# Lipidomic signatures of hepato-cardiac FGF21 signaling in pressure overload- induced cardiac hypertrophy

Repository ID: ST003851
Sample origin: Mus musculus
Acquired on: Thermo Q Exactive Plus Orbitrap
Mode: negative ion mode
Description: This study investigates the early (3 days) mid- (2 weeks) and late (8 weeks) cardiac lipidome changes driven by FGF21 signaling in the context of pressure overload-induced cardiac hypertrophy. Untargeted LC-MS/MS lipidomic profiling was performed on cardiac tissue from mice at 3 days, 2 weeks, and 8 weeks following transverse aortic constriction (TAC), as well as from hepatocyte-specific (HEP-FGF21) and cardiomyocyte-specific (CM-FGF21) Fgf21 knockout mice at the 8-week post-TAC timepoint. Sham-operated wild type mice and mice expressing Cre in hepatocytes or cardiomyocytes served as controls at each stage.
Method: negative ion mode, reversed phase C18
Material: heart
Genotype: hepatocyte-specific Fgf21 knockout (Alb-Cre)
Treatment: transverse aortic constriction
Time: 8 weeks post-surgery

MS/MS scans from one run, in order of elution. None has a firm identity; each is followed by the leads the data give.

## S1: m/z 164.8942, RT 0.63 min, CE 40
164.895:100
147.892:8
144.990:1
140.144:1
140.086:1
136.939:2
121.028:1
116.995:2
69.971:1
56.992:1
Likely inorganic or metal-containing ion. Estimated probability 0.80.

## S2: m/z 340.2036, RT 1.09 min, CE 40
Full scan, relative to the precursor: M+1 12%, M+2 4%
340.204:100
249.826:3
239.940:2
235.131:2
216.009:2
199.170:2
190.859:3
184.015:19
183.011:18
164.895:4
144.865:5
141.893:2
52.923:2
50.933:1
Best ion formula, uncertain: C19H31O3S-. The selected precursor is its M+1 isotope peak.

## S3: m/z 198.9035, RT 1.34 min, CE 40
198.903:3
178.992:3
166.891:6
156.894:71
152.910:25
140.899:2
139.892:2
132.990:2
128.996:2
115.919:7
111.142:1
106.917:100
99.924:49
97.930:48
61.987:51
Likely inorganic or metal-containing ion. Estimated probability 0.80. The spectrum may be mixed.

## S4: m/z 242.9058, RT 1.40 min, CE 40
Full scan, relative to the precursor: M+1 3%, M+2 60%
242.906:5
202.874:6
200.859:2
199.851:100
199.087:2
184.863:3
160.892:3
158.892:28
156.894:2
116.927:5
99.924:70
Likely inorganic or metal-containing ion. Estimated probability 0.80.

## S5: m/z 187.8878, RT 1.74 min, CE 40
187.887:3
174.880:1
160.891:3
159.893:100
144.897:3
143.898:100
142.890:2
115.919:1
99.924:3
Likely inorganic or metal-containing ion. Estimated probability 0.80.

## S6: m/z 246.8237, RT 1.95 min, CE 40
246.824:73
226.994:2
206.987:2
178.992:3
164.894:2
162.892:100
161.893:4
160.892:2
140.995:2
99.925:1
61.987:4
Likely inorganic or metal-containing ion. Estimated probability 0.80.

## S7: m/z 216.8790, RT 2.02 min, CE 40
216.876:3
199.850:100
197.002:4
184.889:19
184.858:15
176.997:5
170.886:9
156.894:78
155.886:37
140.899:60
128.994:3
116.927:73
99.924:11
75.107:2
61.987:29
Likely inorganic or metal-containing ion. Estimated probability 0.80. The spectrum may be mixed.

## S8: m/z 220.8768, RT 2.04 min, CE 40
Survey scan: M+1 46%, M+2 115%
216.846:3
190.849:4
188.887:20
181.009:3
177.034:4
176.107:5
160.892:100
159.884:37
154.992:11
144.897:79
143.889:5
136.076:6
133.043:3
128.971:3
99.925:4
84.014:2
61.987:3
Likely inorganic or metal-containing ion. Estimated probability 0.80.

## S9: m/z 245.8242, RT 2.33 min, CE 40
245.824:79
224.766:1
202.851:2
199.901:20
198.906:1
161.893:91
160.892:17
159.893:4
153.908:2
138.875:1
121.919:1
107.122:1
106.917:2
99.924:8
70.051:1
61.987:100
Likely inorganic or metal-containing ion. Estimated probability 0.80. The spectrum may be mixed.

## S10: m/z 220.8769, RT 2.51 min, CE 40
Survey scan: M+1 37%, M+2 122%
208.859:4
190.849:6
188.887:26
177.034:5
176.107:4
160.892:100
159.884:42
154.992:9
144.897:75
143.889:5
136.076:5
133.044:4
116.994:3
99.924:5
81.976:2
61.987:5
Likely inorganic or metal-containing ion. Estimated probability 0.80.

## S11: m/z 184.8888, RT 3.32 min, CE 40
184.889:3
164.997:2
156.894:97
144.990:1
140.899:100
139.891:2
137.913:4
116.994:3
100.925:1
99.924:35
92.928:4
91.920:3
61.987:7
Likely inorganic or metal-containing ion. Estimated probability 0.80.

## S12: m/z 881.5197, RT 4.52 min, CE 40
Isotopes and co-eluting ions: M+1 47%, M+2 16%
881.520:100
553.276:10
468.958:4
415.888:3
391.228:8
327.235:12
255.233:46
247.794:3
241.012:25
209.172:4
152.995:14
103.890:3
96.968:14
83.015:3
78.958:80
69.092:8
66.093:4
Ion formula C47H78O13P-; adduct and structure open. A better scan would help confirm this.

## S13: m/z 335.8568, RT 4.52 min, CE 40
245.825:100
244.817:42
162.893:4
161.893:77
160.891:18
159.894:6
Likely inorganic or metal-containing ion. Estimated probability 0.80.

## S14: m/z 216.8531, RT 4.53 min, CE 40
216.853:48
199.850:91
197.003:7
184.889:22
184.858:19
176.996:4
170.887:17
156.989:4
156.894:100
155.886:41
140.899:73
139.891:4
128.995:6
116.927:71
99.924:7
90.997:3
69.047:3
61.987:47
Likely inorganic or metal-containing ion. Estimated probability 0.80.

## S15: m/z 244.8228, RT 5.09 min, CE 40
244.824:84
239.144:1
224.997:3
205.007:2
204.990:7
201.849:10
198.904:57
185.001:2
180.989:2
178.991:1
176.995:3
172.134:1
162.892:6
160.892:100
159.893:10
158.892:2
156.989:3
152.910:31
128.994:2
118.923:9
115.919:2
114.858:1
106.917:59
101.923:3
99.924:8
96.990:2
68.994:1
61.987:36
Likely inorganic or metal-containing ion. Estimated probability 0.80. The spectrum may be mixed.

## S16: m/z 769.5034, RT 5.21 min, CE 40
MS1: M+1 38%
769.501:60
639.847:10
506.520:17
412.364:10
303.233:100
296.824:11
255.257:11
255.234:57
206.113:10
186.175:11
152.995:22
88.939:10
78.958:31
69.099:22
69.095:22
Ion formula C42H74O10P-; adduct and structure open. A better scan would help confirm this.

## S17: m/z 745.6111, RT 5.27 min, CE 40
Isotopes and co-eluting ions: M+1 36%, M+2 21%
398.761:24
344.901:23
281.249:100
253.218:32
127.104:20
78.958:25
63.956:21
Ranked ion formulas (unconfirmed): C45H81N2O6- (score 0.14, explains 40%); C43H86O7P- (score 0.12, explains 40%).

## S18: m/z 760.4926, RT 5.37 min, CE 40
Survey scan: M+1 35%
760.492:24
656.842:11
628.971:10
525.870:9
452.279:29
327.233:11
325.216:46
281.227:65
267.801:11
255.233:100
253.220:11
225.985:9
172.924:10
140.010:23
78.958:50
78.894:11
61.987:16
Ion formula C43H71NO8P-; adduct and structure open. Class: Glycerophospholipids. A better scan would help confirm this. Estimated probability 0.98.
Peak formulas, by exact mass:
- m/z 760.492 C43H71NO8P- precursor
- m/z 452.279 C28H38NO4-
- m/z 327.233 C22H31O2-
- m/z 281.227 C21H29-
- m/z 255.233 C16H31O2-

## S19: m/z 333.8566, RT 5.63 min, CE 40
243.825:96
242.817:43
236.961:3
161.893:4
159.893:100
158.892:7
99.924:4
Likely inorganic or metal-containing ion. Estimated probability 0.80.
